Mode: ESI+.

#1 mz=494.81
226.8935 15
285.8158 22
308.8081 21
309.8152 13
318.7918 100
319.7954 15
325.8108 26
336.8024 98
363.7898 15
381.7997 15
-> Likely inorganic or metal-containing ion. Estimated probability 0.80. RT = 10.4 min

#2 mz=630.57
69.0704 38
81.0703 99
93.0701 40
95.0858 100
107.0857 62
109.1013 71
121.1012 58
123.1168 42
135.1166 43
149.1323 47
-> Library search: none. Formula: undetermined. By mass alone: 149.1323 C11H17+, 123.1168 C9H15+, 109.1013 C8H13+, 107.0857 C8H11+, 95.0858 C7H11+, 93.0701 C7H9+, 81.0703 C6H9+, 69.0704 C5H9+. RT = 10.4 min

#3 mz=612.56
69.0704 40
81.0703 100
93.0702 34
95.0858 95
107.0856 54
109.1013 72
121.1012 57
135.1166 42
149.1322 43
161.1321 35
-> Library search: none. Formula: undetermined. By mass alone: 149.1322 C11H17+, 109.1013 C8H13+, 107.0856 C8H11+, 95.0858 C7H11+, 93.0702 C7H9+, 81.0703 C6H9+, 69.0704 C5H9+. RT = 10.4 min

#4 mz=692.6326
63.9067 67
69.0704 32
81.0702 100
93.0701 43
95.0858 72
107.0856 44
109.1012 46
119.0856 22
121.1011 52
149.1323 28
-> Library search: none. Formula: undetermined. By mass alone: 149.1323 C11H17+, 119.0856 C9H11+, 109.1012 C8H13+, 107.0856 C8H11+, 95.0858 C7H11+, 93.0701 C7H9+, 81.0702 C6H9+, 69.0704 C5H9+. RT = 10.5 min

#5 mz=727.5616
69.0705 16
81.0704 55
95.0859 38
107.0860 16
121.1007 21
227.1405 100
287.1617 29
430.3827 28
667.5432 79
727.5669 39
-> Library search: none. Formula: undetermined. By mass alone: 107.0860 C8H11+, 95.0859 C7H11+, 81.0704 C6H9+. RT = 10.5 min

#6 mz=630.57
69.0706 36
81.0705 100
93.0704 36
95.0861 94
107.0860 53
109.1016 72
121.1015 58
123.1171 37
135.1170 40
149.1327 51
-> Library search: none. Formula: undetermined. By mass alone: 149.1327 C11H17+, 123.1171 C9H15+, 109.1016 C8H13+, 107.0860 C8H11+, 95.0861 C7H11+, 93.0704 C7H9+. RT = 10.5 min

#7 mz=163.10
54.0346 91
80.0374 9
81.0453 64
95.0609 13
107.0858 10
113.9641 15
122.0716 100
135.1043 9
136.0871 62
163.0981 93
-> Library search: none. Formula: undetermined. By mass alone: 122.0716 C6H8N3+, 107.0858 C8H11+, 95.0609 C5H7N2+. RT = 10.5 min

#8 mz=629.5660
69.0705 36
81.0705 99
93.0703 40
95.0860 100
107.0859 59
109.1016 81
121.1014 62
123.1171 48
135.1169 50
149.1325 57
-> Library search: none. Formula: undetermined. By mass alone: 149.1325 C11H17+, 123.1171 C9H15+, 109.1016 C8H13+, 107.0859 C8H11+, 95.0860 C7H11+, 93.0703 C7H9+. RT = 10.5 min

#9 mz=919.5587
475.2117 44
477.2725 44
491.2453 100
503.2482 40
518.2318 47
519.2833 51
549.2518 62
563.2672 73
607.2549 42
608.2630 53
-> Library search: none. Formula: undetermined. RT = 10.5 min

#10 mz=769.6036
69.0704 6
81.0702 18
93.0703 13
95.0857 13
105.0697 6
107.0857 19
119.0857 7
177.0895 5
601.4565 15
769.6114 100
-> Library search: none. Formula: undetermined. By mass alone: 119.0857 C9H11+, 107.0857 C8H11+, 105.0697 C8H9+, 95.0857 C7H11+, 93.0703 C7H9+, 81.0702 C6H9+, 69.0704 C5H9+. RT = 10.5 min

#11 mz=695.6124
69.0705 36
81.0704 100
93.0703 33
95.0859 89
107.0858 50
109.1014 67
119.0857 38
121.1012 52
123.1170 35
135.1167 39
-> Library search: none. Formula: undetermined. By mass alone: 123.1170 C9H15+, 119.0857 C9H11+, 109.1014 C8H13+, 107.0858 C8H11+, 95.0859 C7H11+, 93.0703 C7H9+, 81.0704 C6H9+. RT = 10.5 min

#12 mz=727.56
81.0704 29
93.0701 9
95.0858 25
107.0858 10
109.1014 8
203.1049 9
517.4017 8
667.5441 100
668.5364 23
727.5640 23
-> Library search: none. Formula: undetermined. By mass alone: 109.1014 C8H13+, 107.0858 C8H11+, 95.0858 C7H11+, 93.0701 C7H9+, 81.0704 C6H9+. RT = 10.5 min

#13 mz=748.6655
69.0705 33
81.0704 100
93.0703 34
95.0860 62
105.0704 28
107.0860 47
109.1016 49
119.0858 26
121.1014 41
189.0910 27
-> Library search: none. Formula: undetermined. By mass alone: 119.0858 C9H11+, 109.1016 C8H13+, 107.0860 C8H11+, 105.0704 C8H9+, 95.0860 C7H11+, 93.0703 C7H9+, 81.0704 C6H9+. RT = 10.5 min

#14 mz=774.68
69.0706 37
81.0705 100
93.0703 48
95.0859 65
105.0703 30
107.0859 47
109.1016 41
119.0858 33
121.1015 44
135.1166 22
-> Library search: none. Formula: undetermined. By mass alone: 119.0858 C9H11+, 109.1016 C8H13+, 107.0859 C8H11+, 105.0703 C8H9+, 95.0859 C7H11+, 93.0703 C7H9+. RT = 10.5 min

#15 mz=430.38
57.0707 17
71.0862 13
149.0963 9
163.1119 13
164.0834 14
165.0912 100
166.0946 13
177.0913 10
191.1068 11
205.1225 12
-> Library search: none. Formula: undetermined. By mass alone: 165.0912 C10H13O2+, 163.1119 C11H15O+, 149.0963 C10H13O+. RT = 10.5 min

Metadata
Organism: Euphorbiaceae
Instrument: Q-Exactive Plus
Preparation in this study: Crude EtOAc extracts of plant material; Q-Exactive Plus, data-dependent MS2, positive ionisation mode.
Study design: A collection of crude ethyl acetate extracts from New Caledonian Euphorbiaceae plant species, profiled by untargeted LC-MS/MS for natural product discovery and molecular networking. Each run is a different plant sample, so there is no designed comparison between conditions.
Run details: setting: New Caledonia; method: Q-Exactive Plus, ddMS2, positive mode; material: plant crude extract; extract: ethyl acetate
Project: New Caledonian Euphorbiaceae part1
MassIVE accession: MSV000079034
